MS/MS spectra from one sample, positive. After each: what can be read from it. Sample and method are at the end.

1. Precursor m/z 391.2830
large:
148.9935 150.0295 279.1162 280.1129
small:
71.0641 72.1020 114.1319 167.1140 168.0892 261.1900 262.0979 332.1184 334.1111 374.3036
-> Ion formula probably C24H39O4+. This scan alone may not settle the call. Much of the strong signal is not assigned to this ion. Eluted at 1523 s.

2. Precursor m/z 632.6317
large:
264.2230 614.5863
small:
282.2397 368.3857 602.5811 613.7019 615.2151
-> Ion formula C42H82NO2+; adduct and structure open. This scan alone may not settle the call. Much of the strong signal is not assigned to this ion. Eluted at 1526 s.

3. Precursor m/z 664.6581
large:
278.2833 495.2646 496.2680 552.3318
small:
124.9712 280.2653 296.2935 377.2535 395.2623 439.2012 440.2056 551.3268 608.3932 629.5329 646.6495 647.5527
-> Ion formula probably C43H86NO3+. Much of the strong signal is not assigned to this ion. Eluted at 1528 s.

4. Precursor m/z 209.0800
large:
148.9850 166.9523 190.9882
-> Ion formula probably C11H13O4+. Much of the strong signal is not assigned to this ion. Eluted at 1528 s.

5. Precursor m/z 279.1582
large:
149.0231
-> C16H23O4+; most likely C16H22O4 as [M+H]+. No structure assigned. (p = 0.77). Eluted at 1530 s.
Candidates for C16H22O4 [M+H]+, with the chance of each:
Dibutyl phthalate, CCCCOC(=O)c1ccccc1C(=O)OCCCC, p=0.28
Diisobutyl phthalate, CC(C)COC(=O)c1ccccc1C(=O)OCC(C)C, p=0.09
Octyl hydrogen phthalate, CCCCCCCCOC(=O)c1ccccc1C(=O)O, p=0.07
other, p=0.56
Annotated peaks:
149.0231 = C8H5O3+

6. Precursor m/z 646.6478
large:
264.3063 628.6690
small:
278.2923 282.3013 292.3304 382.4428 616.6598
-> Ion formula probably C43H84NO2+. This scan alone may not settle the call. Much of the strong signal is not assigned to this ion. Eluted at 1537 s.

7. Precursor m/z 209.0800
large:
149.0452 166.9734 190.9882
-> Reads as siloxane background ion. (p = 0.95). Eluted at 1538 s.

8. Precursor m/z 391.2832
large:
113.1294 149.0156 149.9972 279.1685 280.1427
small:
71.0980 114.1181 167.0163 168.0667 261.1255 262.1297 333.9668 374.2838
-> Ion formula C24H39O4+; adduct and structure open. This scan alone may not settle the call. Much of the strong signal is not assigned to this ion. Eluted at 1544 s.

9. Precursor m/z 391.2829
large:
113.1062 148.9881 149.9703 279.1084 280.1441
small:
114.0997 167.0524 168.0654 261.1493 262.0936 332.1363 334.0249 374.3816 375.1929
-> Ion formula C24H39O4+; adduct and structure open. This scan alone may not settle the call. Much of the strong signal is not assigned to this ion. Eluted at 1551 s.

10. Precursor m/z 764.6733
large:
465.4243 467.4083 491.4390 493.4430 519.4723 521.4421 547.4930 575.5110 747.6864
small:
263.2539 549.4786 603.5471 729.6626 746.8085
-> Ion formula C47H90NO6+; adduct and structure open. Eluted at 1559 s.

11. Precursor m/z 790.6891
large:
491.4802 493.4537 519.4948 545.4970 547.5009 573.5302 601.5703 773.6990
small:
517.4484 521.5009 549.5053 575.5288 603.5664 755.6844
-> Ion formula C49H92NO6+; adduct and structure open. This scan alone may not settle the call. Eluted at 1562 s.

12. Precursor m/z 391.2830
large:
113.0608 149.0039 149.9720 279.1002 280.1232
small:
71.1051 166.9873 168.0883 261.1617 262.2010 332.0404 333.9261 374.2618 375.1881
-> Ion formula C24H39O4+; adduct and structure open. This scan alone may not settle the call. Much of the strong signal is not assigned to this ion. Eluted at 1562 s.

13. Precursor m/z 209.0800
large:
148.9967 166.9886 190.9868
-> Ion formula probably C11H13O4+. This scan alone may not settle the call. Much of the strong signal is not assigned to this ion. Eluted at 1565 s.

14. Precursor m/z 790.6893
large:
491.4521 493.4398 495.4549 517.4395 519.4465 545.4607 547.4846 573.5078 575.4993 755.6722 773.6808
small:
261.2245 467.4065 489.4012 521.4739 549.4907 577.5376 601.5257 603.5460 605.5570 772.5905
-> Ion formula probably C49H92NO6+. Eluted at 1571 s.

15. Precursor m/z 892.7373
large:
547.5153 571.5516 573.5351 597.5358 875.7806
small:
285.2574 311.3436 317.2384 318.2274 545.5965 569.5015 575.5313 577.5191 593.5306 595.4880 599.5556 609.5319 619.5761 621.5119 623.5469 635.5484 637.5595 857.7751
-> Ion formula probably C57H98NO6+. Eluted at 1573 s.

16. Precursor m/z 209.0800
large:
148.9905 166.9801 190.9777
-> Ion formula probably C11H13O4+. This scan alone may not settle the call. Much of the strong signal is not assigned to this ion. Eluted at 1575 s.

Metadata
Sample origin: Homo sapiens
Instrument: LTQ Velos ETD
Preparation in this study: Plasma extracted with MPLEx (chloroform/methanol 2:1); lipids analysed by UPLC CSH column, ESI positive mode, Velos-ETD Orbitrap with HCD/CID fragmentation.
This injection: clinical group: undiagnosed disease network participant (proband or relative); material: blood plasma; method: LC-MS/MS lipidomics, positive mode
Dataset: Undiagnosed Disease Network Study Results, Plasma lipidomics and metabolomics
